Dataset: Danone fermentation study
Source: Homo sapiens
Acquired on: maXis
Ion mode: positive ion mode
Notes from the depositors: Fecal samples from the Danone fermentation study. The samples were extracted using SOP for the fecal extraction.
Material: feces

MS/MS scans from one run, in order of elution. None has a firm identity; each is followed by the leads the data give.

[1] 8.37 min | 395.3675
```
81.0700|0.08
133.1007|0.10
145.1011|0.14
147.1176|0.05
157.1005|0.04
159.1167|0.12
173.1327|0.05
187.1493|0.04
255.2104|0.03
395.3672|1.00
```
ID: Fragments: 159.1167 C12H15+, 145.1011 C11H13+. Ion formula probably C29H47+. Likely class: Steroids and steroid derivatives. Estimated probability 0.88.
Chance of each structure: Ikshusterol, CCC(CCC(C)C1CCC2C3C(O)C=C4CC(O)CCC4(C)C3CCC12C)C(C)C as [M+H-2H2O]+ (0.19) | Stigmast-4-ene-3,6-diol, CCC(CCC(C)C1CCC2C3CC(O)C4=CC(O)CCC4(C)C3CCC12C)C(C)C as [M+H-2H2O]+ (0.04) | CCC(CCC(C)C1CCC2C3C=CC4=CC=CCC4(C)C3CCC12C)C(C)C as [M+H]+ (0.04) | other (0.73)

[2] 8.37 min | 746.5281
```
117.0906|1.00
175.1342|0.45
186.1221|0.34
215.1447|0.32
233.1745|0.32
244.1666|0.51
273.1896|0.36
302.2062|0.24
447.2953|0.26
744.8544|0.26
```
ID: No formula scored well. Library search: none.

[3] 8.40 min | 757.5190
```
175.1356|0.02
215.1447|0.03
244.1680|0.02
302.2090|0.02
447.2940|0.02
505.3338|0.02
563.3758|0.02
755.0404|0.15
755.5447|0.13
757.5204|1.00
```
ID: Ion formula probably C41H75NO9P+. The selected precursor is its M+1 isotope peak.

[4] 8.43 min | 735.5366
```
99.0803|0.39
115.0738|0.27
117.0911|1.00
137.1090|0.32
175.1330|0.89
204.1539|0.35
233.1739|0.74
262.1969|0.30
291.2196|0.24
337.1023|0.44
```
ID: Fragments with one fitting formula: 117.0911 C6H13O2+. No formula scored well. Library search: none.

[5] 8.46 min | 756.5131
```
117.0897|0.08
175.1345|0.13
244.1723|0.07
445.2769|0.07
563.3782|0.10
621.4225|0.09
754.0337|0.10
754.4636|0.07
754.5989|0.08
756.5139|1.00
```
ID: Ion formula probably C41H75NO9P+. A better scan would help confirm this.

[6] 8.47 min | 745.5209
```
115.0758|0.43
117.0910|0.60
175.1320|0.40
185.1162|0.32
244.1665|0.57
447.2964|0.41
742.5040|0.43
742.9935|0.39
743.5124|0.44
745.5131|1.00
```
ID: Fragments with one fitting formula: 115.0758 C6H11O2+. No formula scored well. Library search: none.

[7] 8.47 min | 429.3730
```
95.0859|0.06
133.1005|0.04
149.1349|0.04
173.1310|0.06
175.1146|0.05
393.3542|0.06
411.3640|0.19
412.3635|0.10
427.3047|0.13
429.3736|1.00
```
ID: Losses from the precursor: H2O to 411.3640. Peaks explained: 411.3640 C29H47O+, 133.1005 C10H13+, 95.0859 C7H11+. Composition C29H49O2+; not identified further.

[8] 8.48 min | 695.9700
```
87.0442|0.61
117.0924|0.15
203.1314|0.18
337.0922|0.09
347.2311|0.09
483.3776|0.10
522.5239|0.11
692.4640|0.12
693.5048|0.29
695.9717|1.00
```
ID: Fragments with one fitting formula: 87.0442 C4H7O2+. No formula scored well. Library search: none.

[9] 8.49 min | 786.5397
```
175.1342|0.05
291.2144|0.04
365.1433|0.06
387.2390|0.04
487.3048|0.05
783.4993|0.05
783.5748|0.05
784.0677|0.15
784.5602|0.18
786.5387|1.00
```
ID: Ion formula probably C46H77NO7P+. A better scan would help confirm this.

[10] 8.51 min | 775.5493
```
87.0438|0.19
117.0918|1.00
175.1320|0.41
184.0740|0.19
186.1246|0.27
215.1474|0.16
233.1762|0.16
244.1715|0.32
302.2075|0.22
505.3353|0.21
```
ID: Fragments with one fitting formula: 117.0918 C6H13O2+, 87.0438 C4H7O2+. No formula scored well. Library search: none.

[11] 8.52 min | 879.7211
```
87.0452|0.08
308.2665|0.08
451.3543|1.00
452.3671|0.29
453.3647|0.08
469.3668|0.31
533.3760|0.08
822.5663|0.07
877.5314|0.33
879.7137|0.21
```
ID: Ion formula probably C58H96NaO4+. A better scan would help confirm this. Estimated probability 0.87.

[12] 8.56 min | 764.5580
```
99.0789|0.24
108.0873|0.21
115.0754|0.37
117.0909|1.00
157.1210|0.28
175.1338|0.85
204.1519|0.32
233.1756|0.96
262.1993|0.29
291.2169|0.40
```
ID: Tentatively the lipid PC 36:4 (C44H80NO8P, [M+H-H2O]+). A better scan would help confirm this. Estimated probability 0.68.

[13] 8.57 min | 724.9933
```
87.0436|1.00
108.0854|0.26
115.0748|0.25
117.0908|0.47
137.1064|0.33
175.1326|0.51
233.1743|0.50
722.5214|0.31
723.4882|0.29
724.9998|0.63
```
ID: Fragments with one fitting formula: 137.1064 C8H13N2+, 87.0436 C4H7O2+. No formula scored well. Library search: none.

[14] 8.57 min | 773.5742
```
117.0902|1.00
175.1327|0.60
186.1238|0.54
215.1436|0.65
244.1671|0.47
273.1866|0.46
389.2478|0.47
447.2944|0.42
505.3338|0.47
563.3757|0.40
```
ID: No formula scored well. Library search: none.

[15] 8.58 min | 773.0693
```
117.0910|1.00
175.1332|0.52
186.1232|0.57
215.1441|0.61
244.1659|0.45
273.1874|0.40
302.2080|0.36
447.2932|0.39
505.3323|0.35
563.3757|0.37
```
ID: No formula scored well. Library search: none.

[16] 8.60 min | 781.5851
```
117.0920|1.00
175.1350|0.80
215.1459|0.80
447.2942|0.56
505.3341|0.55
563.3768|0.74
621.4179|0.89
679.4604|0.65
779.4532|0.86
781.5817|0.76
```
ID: Ion formula probably C44H82N2O7P+. This ion alone may not settle the call.

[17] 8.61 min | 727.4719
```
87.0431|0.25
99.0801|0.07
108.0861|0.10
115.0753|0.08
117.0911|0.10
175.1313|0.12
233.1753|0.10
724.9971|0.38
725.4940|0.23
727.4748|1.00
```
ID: Fragments with one fitting formula: 117.0911 C6H13O2+, 87.0431 C4H7O2+. No formula scored well. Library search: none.

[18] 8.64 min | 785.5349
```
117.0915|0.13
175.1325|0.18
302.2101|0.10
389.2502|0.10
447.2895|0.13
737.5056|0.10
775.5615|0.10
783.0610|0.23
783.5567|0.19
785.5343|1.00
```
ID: Fragments with one fitting formula: 117.0915 C6H13O2+. No formula scored well. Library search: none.

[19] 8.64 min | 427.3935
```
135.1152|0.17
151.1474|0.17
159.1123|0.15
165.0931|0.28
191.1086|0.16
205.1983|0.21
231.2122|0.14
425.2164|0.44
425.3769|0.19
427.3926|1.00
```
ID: Ion formula probably C30H51O+.

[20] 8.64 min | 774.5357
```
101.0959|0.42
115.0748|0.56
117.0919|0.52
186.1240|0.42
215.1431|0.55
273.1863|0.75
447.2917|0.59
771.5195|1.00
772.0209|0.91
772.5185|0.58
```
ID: Fragments with one fitting formula: 117.0919 C6H13O2+. No formula scored well. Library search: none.

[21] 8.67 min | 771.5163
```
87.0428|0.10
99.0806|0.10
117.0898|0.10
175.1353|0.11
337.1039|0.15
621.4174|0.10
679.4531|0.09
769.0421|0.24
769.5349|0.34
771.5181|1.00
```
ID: Fragments with one fitting formula: 99.0806 C6H11O+. No formula scored well. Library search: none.

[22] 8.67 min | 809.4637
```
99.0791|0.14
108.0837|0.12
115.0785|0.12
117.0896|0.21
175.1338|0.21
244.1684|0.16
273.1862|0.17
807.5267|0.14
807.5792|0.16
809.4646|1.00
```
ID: Ion formula probably C43H69O14+. A better scan would help confirm this.

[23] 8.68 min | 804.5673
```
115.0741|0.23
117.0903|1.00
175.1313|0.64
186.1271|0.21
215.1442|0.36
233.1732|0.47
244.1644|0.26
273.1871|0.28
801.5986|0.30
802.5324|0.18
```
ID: No formula scored well. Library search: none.

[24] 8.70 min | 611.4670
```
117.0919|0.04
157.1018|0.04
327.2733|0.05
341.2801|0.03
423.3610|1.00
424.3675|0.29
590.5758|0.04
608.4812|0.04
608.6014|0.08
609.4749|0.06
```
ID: Fragments: 423.3610 C30H47O+, 157.1018 C12H13+. C39H63O5+; most likely C39H62O5 as [M+H]+. No structure assigned. Likely class: Prenol lipids. Estimated probability 0.81.

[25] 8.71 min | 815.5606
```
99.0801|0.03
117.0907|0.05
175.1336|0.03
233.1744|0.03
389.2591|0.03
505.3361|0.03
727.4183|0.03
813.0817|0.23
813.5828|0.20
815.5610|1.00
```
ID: No formula scored well. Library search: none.

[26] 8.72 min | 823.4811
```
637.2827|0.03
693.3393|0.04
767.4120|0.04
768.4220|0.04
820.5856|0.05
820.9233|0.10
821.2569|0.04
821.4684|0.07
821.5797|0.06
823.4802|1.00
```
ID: Ion formula probably C42H72NaO14+. A better scan would help confirm this.

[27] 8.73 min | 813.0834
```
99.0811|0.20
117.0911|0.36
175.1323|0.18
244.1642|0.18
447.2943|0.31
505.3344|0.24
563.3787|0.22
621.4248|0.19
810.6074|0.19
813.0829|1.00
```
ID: Fragments with one fitting formula: 117.0911 C6H13O2+, 99.0811 C6H11O+. No formula scored well. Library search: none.

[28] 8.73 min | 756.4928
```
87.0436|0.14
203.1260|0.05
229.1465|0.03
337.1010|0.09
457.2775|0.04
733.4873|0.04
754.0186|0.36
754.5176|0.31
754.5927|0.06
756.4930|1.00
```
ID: Ion formula probably C40H70NO12+. A better scan would help confirm this.

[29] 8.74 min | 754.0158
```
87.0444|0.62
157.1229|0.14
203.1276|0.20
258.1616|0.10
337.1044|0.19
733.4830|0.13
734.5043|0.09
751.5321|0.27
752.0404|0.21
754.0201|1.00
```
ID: Fragments with one fitting formula: 157.1229 C9H17O2+, 87.0444 C4H7O2+. No formula scored well. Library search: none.

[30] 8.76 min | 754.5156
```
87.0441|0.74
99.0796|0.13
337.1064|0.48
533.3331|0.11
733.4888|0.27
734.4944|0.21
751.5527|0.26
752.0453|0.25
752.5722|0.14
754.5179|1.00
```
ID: Fragments with one fitting formula: 87.0441 C4H7O2+. No formula scored well. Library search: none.

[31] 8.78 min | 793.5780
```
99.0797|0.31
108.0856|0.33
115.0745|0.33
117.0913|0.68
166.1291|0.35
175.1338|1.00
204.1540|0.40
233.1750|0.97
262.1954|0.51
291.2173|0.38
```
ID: Fragments with one fitting formula: 117.0913 C6H13O2+. No formula scored well. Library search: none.

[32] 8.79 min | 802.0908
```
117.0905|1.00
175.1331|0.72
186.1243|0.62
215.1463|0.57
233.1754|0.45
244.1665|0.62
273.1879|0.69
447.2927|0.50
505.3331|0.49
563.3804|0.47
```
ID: No formula scored well. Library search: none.

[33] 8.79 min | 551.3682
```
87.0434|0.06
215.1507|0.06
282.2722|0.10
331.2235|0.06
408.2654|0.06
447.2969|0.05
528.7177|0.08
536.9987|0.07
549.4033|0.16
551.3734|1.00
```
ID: Fragments with one fitting formula: 87.0434 C4H7O2+. No formula scored well. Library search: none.

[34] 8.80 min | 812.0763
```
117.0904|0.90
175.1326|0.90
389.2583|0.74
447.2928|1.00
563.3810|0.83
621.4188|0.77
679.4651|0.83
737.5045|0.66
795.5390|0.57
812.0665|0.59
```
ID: No formula scored well. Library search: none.
